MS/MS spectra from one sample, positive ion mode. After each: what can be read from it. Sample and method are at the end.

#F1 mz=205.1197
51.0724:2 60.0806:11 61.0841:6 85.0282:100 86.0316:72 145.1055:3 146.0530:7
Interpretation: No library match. No confident formula. Fragments with one fitting formula: 85.0282 C4H5O2+, 60.0806 C3H10N+. Often a marker: 85.0282 (the acylcarnitine marker); isomers are possible. The spectrum may be mixed. Eluted at 5.3 min. Collision energy 50.

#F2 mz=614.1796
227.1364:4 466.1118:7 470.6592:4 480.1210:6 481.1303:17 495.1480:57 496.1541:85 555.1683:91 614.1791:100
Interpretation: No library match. No confident formula. Eluted at 5.3 min. Collision energy 50.

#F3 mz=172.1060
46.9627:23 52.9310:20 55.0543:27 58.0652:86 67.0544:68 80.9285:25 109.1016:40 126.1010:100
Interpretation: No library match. No confident formula. Precursor loses CH2O2 to 126.1010. Fragments with one fitting formula: 58.0652 C3H8N+. The spectrum may be mixed. Eluted at 5.3 min. Collision energy 50.

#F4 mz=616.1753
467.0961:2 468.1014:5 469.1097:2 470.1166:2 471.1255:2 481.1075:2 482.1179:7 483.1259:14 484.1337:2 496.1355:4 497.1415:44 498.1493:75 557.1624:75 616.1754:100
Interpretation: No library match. Candidate ion formulas, none certain: C28H30N3O13+, score 0.08. Eluted at 5.3 min. Collision energy 50.

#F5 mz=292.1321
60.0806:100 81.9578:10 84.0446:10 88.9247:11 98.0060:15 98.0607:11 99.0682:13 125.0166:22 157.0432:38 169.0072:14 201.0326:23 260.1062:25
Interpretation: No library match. Candidate ion formulas, none certain: C11H22N3O4S+, score 0.70. The first would be C11H21N3O4S as [M+H]+. Precursor loses CH4O to 260.1062. Fragments with one fitting formula: 84.0446 C4H6NO+, 60.0806 C3H10N+. Eluted at 5.3 min. Collision energy 50.

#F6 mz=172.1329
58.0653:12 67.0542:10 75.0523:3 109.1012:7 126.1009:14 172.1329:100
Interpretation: Assigned ions: 67.0542 C5H7+, 58.0653 C3H8N+. The ion is C9H18NO2+. (p = 1.00). Eluted at 5.3 min. Collision energy 50.

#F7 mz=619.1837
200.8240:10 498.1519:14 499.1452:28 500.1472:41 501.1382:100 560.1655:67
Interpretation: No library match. No confident formula. The spectrum may be mixed. Eluted at 5.3 min. Collision energy 50.

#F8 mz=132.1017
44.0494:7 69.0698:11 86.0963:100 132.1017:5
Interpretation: [M+H]+ of C6H13NO2; probably Leucine, CC(C)CC(N)C(=O)O or a near isomer. Class: Carboxylic acids and derivatives. (p = 0.83). Eluted at 5.4 min. Collision energy 50.
Chance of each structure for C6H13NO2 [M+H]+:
- Leucine, CC(C)CC(N)C(=O)O, p=0.83
- other, p=0.17

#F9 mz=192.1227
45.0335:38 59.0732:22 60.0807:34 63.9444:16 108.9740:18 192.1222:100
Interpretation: Ion C8H18NO4+, likely [M+H]+ of C8H17NO4; structure open. (p = 0.72). Eluted at 5.4 min. Collision energy 50.

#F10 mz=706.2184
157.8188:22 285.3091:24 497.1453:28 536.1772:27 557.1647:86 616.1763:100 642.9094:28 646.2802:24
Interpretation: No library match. Candidate ion formulas, none certain: C40H37NO9P+, score 0.35. Eluted at 5.4 min. Collision energy 50.

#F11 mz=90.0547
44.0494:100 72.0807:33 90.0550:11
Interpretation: Tentatively Alanine, CC(N)C(=O)O (C3H7NO2, [M+H]+). (p = 0.51). Eluted at 5.4 min. Collision energy 50.
Chance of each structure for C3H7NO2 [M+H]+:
- Alanine, CC(N)C(=O)O, p=0.51
- Sarcosine, CNCC(=O)O, p=0.13
- other, p=0.36

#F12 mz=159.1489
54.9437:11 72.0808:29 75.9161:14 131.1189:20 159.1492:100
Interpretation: Ion C8H19N2O+, likely [M+H]+ of C8H18N2O; structure open. Eluted at 5.4 min. Collision energy 50.

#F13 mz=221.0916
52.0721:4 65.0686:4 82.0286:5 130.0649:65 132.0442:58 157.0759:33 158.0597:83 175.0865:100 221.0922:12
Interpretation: Tentatively Oxindolylalanine, NC(CC1C(=O)Nc2ccccc21)C(=O)O (C11H12N2O3, [M+H]+). Class: Indoles and derivatives. (p = 0.63). Eluted at 5.4 min. Collision energy 50.
Chance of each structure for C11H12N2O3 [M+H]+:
- Oxindolylalanine, NC(CC1C(=O)Nc2ccccc21)C(=O)O, p=0.63
- O=C(O)C1CC2c3ccccc3NOC2N1, p=0.04
- 2-(3-amino-2-oxo-3,4-dihydro-1H-quinolin-4-yl)acetic acid, NC1C(=O)Nc2ccccc2C1CC(=O)O, p=0.04
- O=C(O)C1CC2(O)c3ccccc3NC2N1, p=0.03
- other, p=0.26

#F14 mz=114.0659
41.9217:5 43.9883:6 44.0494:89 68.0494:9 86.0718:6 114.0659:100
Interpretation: Peaks explained: 86.0718 C3H8N3+, 44.0494 C2H6N+. [M+H]+ of C4H7N3O, probably Creatinine, CN1CC(=O)NC1=N. (p = 0.85). Eluted at 5.4 min. Collision energy 50.
Chance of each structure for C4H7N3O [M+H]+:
- Creatinine, CN1CC(=O)NC1=N, p=0.85
- other, p=0.15

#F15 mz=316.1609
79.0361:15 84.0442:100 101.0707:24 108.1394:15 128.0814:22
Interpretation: Ion C12H22N5O5+, likely [M+H]+ of C12H21N5O5; structure open. Class: Carboxylic acids and derivatives. (p = 0.76). Eluted at 5.4 min. Collision energy 50.
Chance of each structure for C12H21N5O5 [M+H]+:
- N2-Acetyl-glutaminyl-glutamamide, CC(=O)NC(CCC(N)=O)C(=O)NC(CCC(N)=O)C(N)=O, p=0.41
- other, p=0.59

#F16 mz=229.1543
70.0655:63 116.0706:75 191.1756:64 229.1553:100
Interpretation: Fragment formulas: 116.0706 C5H10NO2+, 70.0655 C4H8N+. Ion C11H21N2O3+, likely [M+H]+ of C11H20N2O3; structure open. Class: Carboxylic acids and derivatives. (p = 0.73). Eluted at 5.4 min. Collision energy 50.

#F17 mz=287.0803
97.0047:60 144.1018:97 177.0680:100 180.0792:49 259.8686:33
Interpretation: Peaks explained: 177.0680 C7H14O3P+, 97.0047 CH6O3P+. Best ion formula, uncertain: C9H21O6P2+. Much of the strong signal is not assigned to this ion. Eluted at 5.4 min. Collision energy 50.

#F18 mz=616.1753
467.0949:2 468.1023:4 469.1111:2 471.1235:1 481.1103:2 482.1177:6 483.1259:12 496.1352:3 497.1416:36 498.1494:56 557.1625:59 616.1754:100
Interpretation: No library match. Candidate ion formulas, none certain: C24H36NNaO14P+, score 0.32. Eluted at 5.4 min. Collision energy 50.

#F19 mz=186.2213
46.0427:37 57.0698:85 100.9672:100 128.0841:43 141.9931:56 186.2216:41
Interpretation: Best ion formula, uncertain: C12H28N+. Much of the strong signal is not assigned to this ion. The spectrum may be mixed. Eluted at 5.4 min. Collision energy 50.

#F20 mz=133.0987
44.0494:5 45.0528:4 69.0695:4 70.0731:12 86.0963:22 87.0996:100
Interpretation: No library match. No confident formula. Fragments with one fitting formula: 86.0963 C5H12N+, 44.0494 C2H6N+. Often a marker: 86.0963 (leucine or isoleucine immonium); isomers are possible. The spectrum may be mixed. Eluted at 5.4 min. Collision energy 50.

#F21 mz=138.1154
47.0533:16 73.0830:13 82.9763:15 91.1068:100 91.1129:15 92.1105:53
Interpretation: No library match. No confident formula. Precursor loses CH2O2 to 92.1105, C3H9NO2 to 47.0533. Eluted at 5.4 min. Collision energy 50.

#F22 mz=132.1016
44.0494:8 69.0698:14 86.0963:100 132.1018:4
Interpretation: [M+H]+ of C6H13NO2; probably Leucine, CC(C)CC(N)C(=O)O or a near isomer. Class: Carboxylic acids and derivatives. (p = 0.78). Eluted at 5.4 min. Collision energy 50.
Chance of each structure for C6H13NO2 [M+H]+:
- Leucine, CC(C)CC(N)C(=O)O, p=0.41
- other, p=0.59

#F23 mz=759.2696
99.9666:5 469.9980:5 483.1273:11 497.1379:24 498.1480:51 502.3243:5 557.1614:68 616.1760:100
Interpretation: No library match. No confident formula. Eluted at 5.4 min. Collision energy 50.

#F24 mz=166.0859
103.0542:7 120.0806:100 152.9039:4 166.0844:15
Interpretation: Ion C9H12NO2+, likely [M+H]+ of C9H11NO2; structure open. (p = 0.83). Eluted at 5.4 min. Collision energy 50.
Chance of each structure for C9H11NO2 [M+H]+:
- Phenylalanine, NC(Cc1ccccc1)C(=O)O, p=0.37
- other, p=0.63

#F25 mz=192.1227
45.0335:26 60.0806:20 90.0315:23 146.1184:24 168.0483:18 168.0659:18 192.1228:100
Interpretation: Best ion formula, uncertain: C8H18NO4+. Class: Carboxylic acids and derivatives. (p = 0.73). Eluted at 5.4 min. Collision energy 50.

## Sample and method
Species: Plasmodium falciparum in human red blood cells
MS platform: Thermo Orbitrap Exploris 240
Strain: PfD7-GFP
Time: 12 h
Health: infected
Material: red blood cells
Treatment: vehicle (DMSO)
Run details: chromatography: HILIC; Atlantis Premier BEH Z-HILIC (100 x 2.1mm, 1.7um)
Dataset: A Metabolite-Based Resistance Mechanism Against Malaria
